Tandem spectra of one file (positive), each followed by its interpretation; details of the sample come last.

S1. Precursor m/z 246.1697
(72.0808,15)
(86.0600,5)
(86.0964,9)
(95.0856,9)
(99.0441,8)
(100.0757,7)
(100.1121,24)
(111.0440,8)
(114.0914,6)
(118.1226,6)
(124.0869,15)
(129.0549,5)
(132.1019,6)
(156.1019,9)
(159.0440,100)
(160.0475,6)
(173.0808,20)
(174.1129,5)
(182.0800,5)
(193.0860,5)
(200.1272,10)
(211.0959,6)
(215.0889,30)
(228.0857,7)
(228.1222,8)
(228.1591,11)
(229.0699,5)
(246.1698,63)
Ion formula C12H24NO4+; adduct and structure open. Observed at 0.5 min.

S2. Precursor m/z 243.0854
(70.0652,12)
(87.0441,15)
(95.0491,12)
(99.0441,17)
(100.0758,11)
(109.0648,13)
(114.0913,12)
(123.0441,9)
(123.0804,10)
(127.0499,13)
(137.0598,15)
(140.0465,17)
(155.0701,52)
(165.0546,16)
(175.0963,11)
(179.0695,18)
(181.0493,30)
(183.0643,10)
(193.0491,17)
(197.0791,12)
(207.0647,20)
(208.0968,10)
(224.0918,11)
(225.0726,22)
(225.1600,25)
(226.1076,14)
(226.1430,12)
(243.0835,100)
Neutral losses: 2 H2O to 207.0647, CH2O2 to 197.0791, C2H4O2 to 183.0643, CH2O2 + H2O to 179.0695. Small ions: 155.0701 C8H11O3+, 137.0598 C8H9O2+, 127.0499 C5H7N2O2+, 123.0804 C8H11O+, 123.0441 C7H7O2+, 109.0648 C7H9O+, 100.0758 C5H10NO+, 99.0441 C5H7O2+, 95.0491 C6H7O+, 87.0441 C4H7O2+, 70.0652 C4H8N+. Commonly read as 70.0652 (proline immonium), though other structures fit. No formula scored well. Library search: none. Observed at 0.5 min.

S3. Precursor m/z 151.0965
(81.0698,2)
(89.0596,100) C4H9O2+ (*CCOCCO)
(90.0629,3)
(91.0541,3)
(95.0854,4)
(105.0698,4)
(106.0367,2)
(107.0491,2)
(107.0701,4) C4H11O3+ loss of C2H4O
(107.0854,4)
(108.0384,2)
(109.0647,4)
(110.0600,2)
(123.0437,2)
(123.0803,8)
(124.0756,9)
(128.0190,4)
(132.1018,3)
(133.0648,2)
(133.0858,3)
(134.0598,2)
(151.0954,6) C6H15O4+ (precursor)
Likely Triethylene glycol, OCCOCCOCCO (C6H14O4, [M+H]+). (p = 0.78). Observed at 0.4 min.
Possible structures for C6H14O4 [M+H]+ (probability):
- Triethylene glycol, OCCOCCOCCO 0.78
- not listed 0.22

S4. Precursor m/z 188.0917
(61.0398,10)
(72.0808,51) C4H10N+ loss of C4H4O4
(84.0443,25) C4H6NO+ loss of C4H8O3
(84.9596,13)
(85.0283,12) C4H5O2+ loss of C4H9NO2
(87.0440,11) C4H7O2+ loss of C4H7NO2
(88.0392,11) C3H6NO2+ loss of C5H8O2
(98.0599,12) C5H8NO+ loss of C3H6O3
(100.0392,20) C4H6NO2+ loss of C4H8O2
(101.0233,16) C4H5O3+ loss of C4H9NO
(102.0549,22) C4H8NO2+ loss of C4H6O2
(105.9629,71)
(118.0862,11) C5H12NO2+ loss of C3H2O2
(121.9661,69)
(126.0548,16) C6H8NO2+ loss of C2H6O2
(126.0913,19) C7H12NO+ loss of CH2O3
(130.0498,100) C5H8NO3+ loss of C3H6O
(130.0862,17) C6H12NO2+ loss of C2H2O2
(132.0290,16) C4H6NO4+ loss of C4H8
(144.0654,32) C6H10NO3+ loss of C2H4O
(144.1018,72) C7H14NO2+ loss of CO2
(144.9819,15)
(145.0498,12) C6H9O4+ loss of C2H5N
(149.9525,22)
(154.0859,11)
(167.9631,24)
(172.0603,20) C7H10NO4+ loss of CH4
(172.0966,36)
Likely formula C8H13NO4 ([M+H]+, ion C8H14NO4+). (p = 0.90). Observed at 0.3 min.
Possible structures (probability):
- 2-(Acetylamino)-2,6-Dideoxy-Alpha-Galactopyranose, CC(=O)NC1C(O)OC(C)C(O)C1O as [M+H-H2O]+ 0.09
- CC1(C)OC2C(=O)NC(CO)C2O1 as [M+H]+ 0.03
- not listed 0.88

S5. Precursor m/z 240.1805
(89.0596,99) C4H9O2+ loss of C6H17NO3
(90.0629,7)
(103.0390,4)
(107.0702,7) C4H11O3+ (*OCCOCCO)
(133.0858,47)
(134.0891,4)
(151.0963,6) C6H15O4+ (*OCCOCCOCCO)
(177.1119,8) C8H17O4+ loss of C2H9NO
(195.1227,100) C8H19O5+ loss of C2H7N
(196.1259,5)
Likely 3,6,9,12-Tetraoxatetradecan-1-ol, CCOCCOCCOCCOCCO (C10H22O5, [M+NH4]+). Likely class: Organooxygen compounds. (p = 0.73). Observed at 0.6 min.
Possible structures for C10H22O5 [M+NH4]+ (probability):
- 3,6,9,12-Tetraoxatetradecan-1-ol, CCOCCOCCOCCOCCO 0.73
- not listed 0.27

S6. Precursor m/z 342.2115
(70.0652,10)
(72.0809,9)
(85.0284,8) C4H5O2+
(87.0440,27) C4H7O2+
(89.0596,54) C4H9O2+
(90.0914,10)
(100.0758,9)
(100.1121,10)
(103.0389,71) C4H7O3+
(105.0335,57) C7H5O+
(116.0706,8)
(131.0701,16) C6H11O3+
(133.0858,30) C6H13O3+
(147.0648,12) C6H11O4+ loss of C8H21NO4
(163.0753,100) C10H11O2+ loss of C4H21NO6
(163.0966,8) C7H15O4+ loss of C7H17NO4
(175.0964,12) C8H15O4+ loss of C6H17NO4
(177.1124,19) C8H17O4+ loss of C6H15NO4
(181.0493,44) C9H9O4+ loss of C5H23NO4
(191.0911,12)
(203.0225,18)
(221.0333,13)
(269.1591,11) C11H25O7+ loss of C3H7NO
(279.1443,27) C12H23O7+ loss of C2H9NO
(297.1542,73) C12H25O8+ loss of C2H7N
(298.1582,8)
(324.1467,8)
(342.2133,10) C14H32NO8+ (precursor)
Likely formula C14H28O8 ([M+NH4]+, ion C14H32NO8+). (p = 0.86). Observed at 0.5 min.
Possible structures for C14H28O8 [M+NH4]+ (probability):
- CCOC(=O)COCCOCCOCCOCCOCCO 0.12
- not listed 0.88

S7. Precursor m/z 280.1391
(72.0808,10) C4H10N+
(85.0283,4) C4H5O2+ loss of C7H17NO5
(96.0443,9) C5H6NO+ loss of C6H16O6
(97.0284,4) C5H5O2+ loss of C6H17NO5
(111.0440,16) C6H7O2+ loss of C5H15NO5
(114.0549,4) C5H8NO2+ loss of C6H14O5
(114.0913,6) C6H12NO+ loss of C5H10O6
(118.0862,10) C5H12NO2+ loss of C6H10O5
(127.0391,6) C6H7O3+ loss of C5H15NO4
(128.0706,12) C6H10NO2+ loss of C5H12O5
(130.0862,13) C6H12NO2+ loss of C5H10O5
(132.0654,4) C5H10NO3+ loss of C6H12O4
(144.0658,4) C6H10NO3+ loss of C5H12O4
(149.0232,9) C8H5O3+ loss of C3H17NO4
(162.0762,5) C6H12NO4+ loss of C5H10O3
(169.1096,56)
(172.0602,43)
(178.0710,9) C6H12NO5+ loss of C5H10O2
(190.0709,22) C7H12NO5+ loss of C4H10O2
(198.1126,6) C10H16NO3+ loss of CH6O4
(208.0814,9) C7H14NO6+ loss of C4H8O
(216.1229,24) C10H18NO4+ loss of CH2O2 + H2O
(234.1334,6) C10H20NO5+ loss of CH2O2
(244.1178,42) C11H18NO5+ loss of 2 H2O
(256.9812,4)
(262.1284,99) C11H20NO6+ loss of H2O
(263.1311,8)
(280.1392,100) C11H22NO7+ (precursor)
Likely formula C11H21NO7 ([M+H]+, ion C11H22NO7+). (p = 0.73). Observed at 0.4 min.
Possible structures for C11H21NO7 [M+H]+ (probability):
- N-(1-Deoxy-1-fructosyl)valine, CC(C)C(NCC1(O)OC(CO)C(O)C1O)C(=O)O 0.14
- CC(C)C(NCC(=O)C(O)C(O)C(O)CO)C(=O)O 0.14
- N-(1-deoxy-fructopyranos-1-yl)-valine betaine, CC(C)C(NCC1(O)OCC(O)C(O)C1O)C(=O)O 0.12
- Fructosyl valine, CC(C)C(NC1(CO)OC(CO)C(O)C1O)C(=O)O 0.05
- not listed 0.55

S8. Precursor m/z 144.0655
(55.0545,5) C4H7+ loss of C2H3NO3
(57.0338,4)
(62.9292,10)
(69.0699,5) C5H9+ loss of CHNO3
(70.0652,11) C4H8N+ loss of C2H2O3
(71.0492,11) C4H7O+ loss of C2H3NO2
(72.0444,8) C3H6NO+ loss of C3H4O2
(81.0699,6)
(83.0491,5) C5H7O+ loss of CH3NO2
(84.0443,15) C4H6NO+ loss of C2H4O2
(85.0283,28) C4H5O2+ loss of C2H5NO
(85.0647,5) C5H9O+ loss of CHNO2
(86.0964,4)
(97.0648,12)
(98.0600,89) C5H8NO+ loss of CH2O2
(98.0964,11)
(99.0440,33) C5H7O2+ loss of CH3NO
(99.0630,5)
(103.9554,6)
(116.1069,4)
(121.9661,100)
(122.0191,19)
(125.0596,5)
(126.0371,4)
(126.0549,15) C6H8NO2+ loss of H2O
(127.0389,12) C6H7O3+ loss of NH3
(127.0752,6)
(144.0650,43) C6H10NO3+ (precursor)
Ion formula C6H10NO3+; adduct and structure open. (p = 0.99). Observed at 0.4 min.

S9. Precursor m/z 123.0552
(67.0543,1) C5H7+ loss of CN2O
(79.0542,1)
(80.0494,6) C5H6N+ loss of HNCO
(81.0699,1)
(95.0490,5)
(95.0854,1)
(96.0443,7) C5H6NO+ loss of HCN
(106.0288,1) C6H4NO+ loss of NH3
(123.0553,100) C6H7N2O+ (precursor)
Likely Nicotinamide, NC(=O)c1cccnc1 (C6H6N2O, [M+H]+). (p = 0.83). Observed at 0.4 min.
Possible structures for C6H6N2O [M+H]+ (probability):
- Nicotinamide, NC(=O)c1cccnc1 0.83
- not listed 0.17

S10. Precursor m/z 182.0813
(69.0335,5) C4H5O+ loss of C5H7NO2
(73.0284,5) C3H5O2+ loss of C6H7NO
(87.0440,9) C4H7O2+ loss of C5H5NO
(95.0491,11) C6H7O+ (*c1ccc(O)cc1)
(96.0443,9) C5H6NO+ loss of C4H6O2
(96.9718,8)
(105.9629,6)
(112.9667,30)
(113.9636,28)
(119.0178,5)
(119.0491,15) C8H7O+ loss of CH5NO2
(123.0439,45) C7H7O2+ loss of C2H5NO
(128.0190,40)
(130.9770,11)
(131.9741,16)
(136.0756,100) C8H10NO+ tyrosine immonium
(137.0794,6)
(138.0548,9) C7H8NO2+ loss of C2H4O
(140.9616,12)
(141.9583,9)
(146.0297,11)
(147.0439,17) C9H7O2+ loss of H2O + NH3
(155.0701,7) C8H11O3+ loss of HCN
(158.9721,20)
(159.0130,10)
(159.9689,14)
(165.0544,56) C9H9O3+ loss of NH3
(182.0809,49) C9H12NO3+ (precursor)
Likely Tyrosine, NC(Cc1ccc(O)cc1)C(=O)O (C9H11NO3, [M+H]+). (p = 0.83). Observed at 0.3 min.
Possible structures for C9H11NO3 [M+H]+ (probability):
- Tyrosine, NC(Cc1ccc(O)cc1)C(=O)O 0.83
- not listed 0.17

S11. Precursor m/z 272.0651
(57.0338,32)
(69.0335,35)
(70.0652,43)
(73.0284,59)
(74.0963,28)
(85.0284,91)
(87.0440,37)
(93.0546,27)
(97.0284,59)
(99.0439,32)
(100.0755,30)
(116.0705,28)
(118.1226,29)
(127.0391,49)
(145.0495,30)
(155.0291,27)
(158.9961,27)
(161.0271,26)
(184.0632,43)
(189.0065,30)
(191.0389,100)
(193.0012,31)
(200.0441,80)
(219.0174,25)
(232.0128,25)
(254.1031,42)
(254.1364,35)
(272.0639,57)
Small ions: 127.0391 C6H7O3+, 116.0705 C5H10NO2+, 99.0439 C5H7O2+, 97.0284 C5H5O2+, 93.0546 C3H9O3+, 87.0440 C4H7O2+, 85.0284 C4H5O2+, 73.0284 C3H5O2+, 70.0652 C4H8N+, 69.0335 C4H5O+, 57.0338 C3H5O+. Commonly read as 70.0652 (proline immonium), though other structures fit. No formula scored well. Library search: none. Observed at 0.4 min.

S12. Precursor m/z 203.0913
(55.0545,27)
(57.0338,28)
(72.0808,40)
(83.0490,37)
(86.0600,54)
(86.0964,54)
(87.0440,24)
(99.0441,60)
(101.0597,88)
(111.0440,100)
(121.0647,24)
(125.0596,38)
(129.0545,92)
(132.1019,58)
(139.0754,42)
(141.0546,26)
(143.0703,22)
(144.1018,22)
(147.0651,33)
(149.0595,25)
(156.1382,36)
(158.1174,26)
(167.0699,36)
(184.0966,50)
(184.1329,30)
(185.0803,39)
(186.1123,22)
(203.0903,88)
Neutral losses: H2O to 185.0803, 2 H2O to 167.0699, CH2O2 + H2O to 139.0754, C6H10O4 to 57.0338. Small ions: 147.0651 C6H11O4+, 143.0703 C7H11O3+, 141.0546 C7H9O3+, 139.0754 C8H11O2+, 129.0545 C6H9O3+, 125.0596 C7H9O2+, 111.0440 C6H7O2+, 101.0597 C5H9O2+, 99.0441 C5H7O2+, 87.0440 C4H7O2+, 86.0600 C4H8NO+, 83.0490 C5H7O+, 72.0808 C4H10N+, 57.0338 C3H5O+, 55.0545 C4H7+. No formula scored well. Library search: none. Observed at 0.5 min.

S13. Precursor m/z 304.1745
(69.0335,4)
(70.0651,4)
(72.0808,5)
(85.0284,2)
(86.0963,5)
(95.0490,2)
(99.0440,3)
(100.1120,6)
(102.0912,2)
(113.0597,100) C6H9O2+ loss of C8H17NO4
(114.0631,3)
(116.0707,3)
(123.0439,3)
(128.0704,2)
(137.0597,16) C8H9O2+ loss of C6H17NO4
(151.0390,7) C8H7O3+ loss of C6H19NO3
(152.0424,3)
(186.1123,2)
(200.1282,6) C10H18NO3+ loss of C4H8O3
(214.1077,4) C10H16NO4+ loss of C4H10O2
(232.1180,3)
(273.0946,2)
(286.1669,3)
(304.1761,15) C14H26NO6+ (precursor)
Tentatively C=C(C)C(=O)OCCOCCOCCOC(=O)C(=C)C (C14H22O6, [M+NH4]+). (p = 0.61). Observed at 0.5 min.
Possible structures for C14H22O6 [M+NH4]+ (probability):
- C=C(C)C(=O)OCCOCCOCCOC(=O)C(=C)C 0.61
- 9,10-dihydro-(6R,11R,12R,14R)-colletodiol, CC1CC(O)C(O)CCC(=O)OC(C)CC=CC(=O)O1 0.03
- 8-[2-(2-methylprop-2-enoyloxy)ethoxy]-8-oxooctanoic acid, C=C(C)C(=O)OCCOC(=O)CCCCCCC(=O)O 0.03
- not listed 0.33

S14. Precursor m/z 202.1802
(57.0700,1)
(62.0602,10) C2H8NO+ loss of C9H16O
(84.0443,1)
(85.0647,2) C5H9O+ loss of C6H15NO
(86.0599,1)
(86.0964,1)
(99.0440,1)
(100.0755,1)
(102.0913,27) C5H12NO+ loss of C6H12O
(103.0946,1)
(114.0550,1)
(123.1167,1) C9H15+ loss of C2H9NO2
(125.0594,1)
(128.0705,1)
(142.0495,1)
(142.0862,1)
(146.1175,1) C7H16NO2+ loss of C4H8
(156.0652,3)
(156.1014,1)
(184.0602,1)
(184.0960,1)
(202.1799,100) C11H24NO2+ (precursor)
Likely 4-Hydroxy-1-(2-hydroxyethyl)-2,2,6,6-tetramethylpiperidine, CC1(C)CC(O)CC(C)(C)N1CCO (C11H23NO2, [M+H]+). Likely class: Piperidines. (p = 0.77). Observed at 0.4 min.
Possible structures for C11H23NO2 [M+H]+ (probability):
- 4-Hydroxy-1-(2-hydroxyethyl)-2,2,6,6-tetramethylpiperidine, CC1(C)CC(O)CC(C)(C)N1CCO 0.77
- 1-(2-hydroxyethyl)-2,2,5,6-tetramethylpiperidin-4-ol, CC1C(O)CC(C)(C)N(CCO)C1C 0.04
- 1-(2-hydroxyethyl)-2,2,5,5-tetramethylpiperidin-4-ol, CC1(C)CN(CCO)C(C)(C)CC1O 0.04
- not listed 0.15

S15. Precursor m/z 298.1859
(60.0809,9)
(70.0652,14)
(81.0699,8) C6H9+
(85.0283,12) C4H5O2+
(87.0440,29) C4H7O2+
(89.0597,34) C4H9O2+
(90.0915,8)
(97.0283,9) C5H5O2+
(99.0440,13) C5H7O2+ loss of C7H21NO5
(100.0757,8)
(100.1121,11)
(101.0597,9) C5H9O2+ loss of C7H19NO5
(103.0390,51) C4H7O3+ loss of C8H21NO4
(107.0492,10) C7H7O+ loss of C5H21NO6
(121.0858,16) C5H13O3+ loss of C7H15NO4
(131.0702,15) C6H11O3+ loss of C6H17NO4
(133.0859,38) C6H13O3+ loss of C6H15NO4
(147.0651,10) C6H11O4+ loss of C6H17NO3
(152.0568,27)
(166.0725,50)
(207.1227,38) C9H19O5+ loss of C3H9NO2
(226.0283,13)
(235.1176,30) C10H19O6+ loss of C2H9NO
(252.1356,12)
(253.1281,100) C10H21O7+ loss of C2H7N
(256.2638,8)
(280.0835,12)
(280.1189,16)
Likely formula C12H24O7 ([M+NH4]+, ion C12H28NO7+). This scan alone may not settle the call. (p = 0.89). Observed at 0.4 min.
Possible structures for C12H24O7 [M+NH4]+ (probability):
- CCOC(=O)COCCOCCOCCOCCO 0.43
- not listed 0.57

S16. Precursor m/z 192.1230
(73.0284,9) C3H5O2+ loss of C5H13NO2
(74.0600,15) C3H8NO+ loss of C5H10O3
(85.0284,4)
(85.0647,4) C5H9O+ loss of C3H9NO3
(87.0441,4)
(90.0549,100) C3H8NO2+ loss of C5H10O2
(102.0549,9) C4H8NO2+ loss of C4H10O2
(107.9598,11)
(110.0126,8)
(114.0913,11) C6H12NO+ loss of C2H6O3
(119.0176,12)
(120.0654,26) C4H10NO3+ loss of C4H8O
(123.9643,10)
(128.0218,18)
(133.0647,5)
(137.0281,5)
(144.1018,4) C7H14NO2+ loss of CH4O2
(146.0295,4)
(146.0445,5)
(146.0810,14) C6H12NO3+ loss of C2H6O
(146.1173,5) C7H16NO2+ loss of CH2O2
(156.1018,15) C8H14NO2+ loss of 2 H2O
(161.0595,9)
(169.9601,4)
(174.0768,4)
(174.1124,25) C8H16NO3+ loss of H2O
(174.1485,9)
(192.1225,49) C8H18NO4+ (precursor)
Likely formula C8H17NO4 ([M+H]+, ion C8H18NO4+). (p = 0.83). Observed at 0.4 min.
Possible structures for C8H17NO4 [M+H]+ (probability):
- CCC(CO)(CO)NC(C)C(=O)O 0.13
- CC(C)C(NC(C)C(O)O)C(=O)O 0.06
- not listed 0.81

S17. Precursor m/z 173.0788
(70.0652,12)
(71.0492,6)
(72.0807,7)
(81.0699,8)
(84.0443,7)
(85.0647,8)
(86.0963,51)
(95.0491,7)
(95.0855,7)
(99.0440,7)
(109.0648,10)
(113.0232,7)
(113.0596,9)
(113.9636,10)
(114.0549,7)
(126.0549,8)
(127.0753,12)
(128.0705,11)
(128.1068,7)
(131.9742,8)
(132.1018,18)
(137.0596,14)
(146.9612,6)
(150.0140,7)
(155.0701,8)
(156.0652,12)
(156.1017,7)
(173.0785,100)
Small ions: 155.0701 C8H11O3+, 128.0705 C6H10NO2+, 127.0753 C7H11O2+, 126.0549 C6H8NO2+, 114.0549 C5H8NO2+, 113.0596 C6H9O2+, 113.0232 C5H5O3+, 99.0440 C5H7O2+, 70.0652 C4H8N+. Commonly read as 70.0652 (proline immonium), though other structures fit. No formula scored well. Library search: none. Observed at 0.4 min.

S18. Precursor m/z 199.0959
(71.0491,10) C4H7O+ loss of C6H8O3
(74.0964,9)
(86.0600,8)
(93.0698,16) C7H9+ loss of C3H6O4
(95.0491,25) C6H7O+ loss of C4H8O3
(97.0648,10) C6H9O+ loss of C4H6O3
(99.0440,14) C5H7O2+ loss of C5H8O2
(100.0756,100)
(107.0854,11) C8H11+ loss of C2H4O4
(109.0647,10) C7H9O+ loss of C3H6O3
(111.0440,8) C6H7O2+ loss of C4H8O2
(111.0803,12) C7H11O+ loss of C3H4O3
(121.0647,12) C8H9O+ loss of C2H6O3
(123.0440,13) C7H7O2+ loss of C3H8O2
(125.0024,11)
(135.0804,22) C9H11O+ loss of CH2O2 + H2O
(139.0391,10) C7H7O3+ loss of C3H8O
(139.0752,27) C8H11O2+ loss of C2H4O2
(140.0466,14) C7H8O3+•
(153.0538,9) C8H9O3+ loss of C2H6O
(153.0903,16) C9H13O2+ loss of CH2O2
(154.0854,9)
(155.0702,10) C8H11O3+ loss of C2H4O
(163.0750,15) C10H11O2+ loss of 2 H2O
(181.0128,11)
(181.0851,41) C10H13O3+ loss of H2O
(182.0801,14)
(199.0935,34)
Ion formula probably C10H15O4+. This scan alone may not settle the call. (p = 0.88). Observed at 0.5 min.

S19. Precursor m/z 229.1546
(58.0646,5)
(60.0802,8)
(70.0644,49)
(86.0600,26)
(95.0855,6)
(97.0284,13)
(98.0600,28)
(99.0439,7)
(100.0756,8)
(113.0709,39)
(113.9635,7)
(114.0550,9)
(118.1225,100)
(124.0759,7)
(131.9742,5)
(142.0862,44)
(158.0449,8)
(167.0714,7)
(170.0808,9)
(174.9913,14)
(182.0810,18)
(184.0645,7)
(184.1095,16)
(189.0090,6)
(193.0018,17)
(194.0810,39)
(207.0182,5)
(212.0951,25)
Small ions: 170.0808 C8H12NO3+, 142.0862 C7H12NO2+, 124.0759 C7H10NO+, 118.1225 C6H16NO+, 114.0550 C5H8NO2+, 113.0709 C5H9N2O+, 100.0756 C5H10NO+, 99.0439 C5H7O2+, 98.0600 C5H8NO+, 97.0284 C5H5O2+, 95.0855 C7H11+, 86.0600 C4H8NO+, 60.0802 C3H10N+, 58.0646 C3H8N+. No formula scored well. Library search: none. Observed at 0.4 min.

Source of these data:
Source given for the study: built environment
MS platform: Q Exactive
Study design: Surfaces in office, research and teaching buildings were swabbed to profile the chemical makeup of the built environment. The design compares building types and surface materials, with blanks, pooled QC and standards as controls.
Method: C18 positive ESI Q Exactive Plus
Extract: 50% ethanol
Setting: teaching building
Material: wood surface swab
Surface location: Female Statue
Study: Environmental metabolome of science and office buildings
Keywords: built environment
Repository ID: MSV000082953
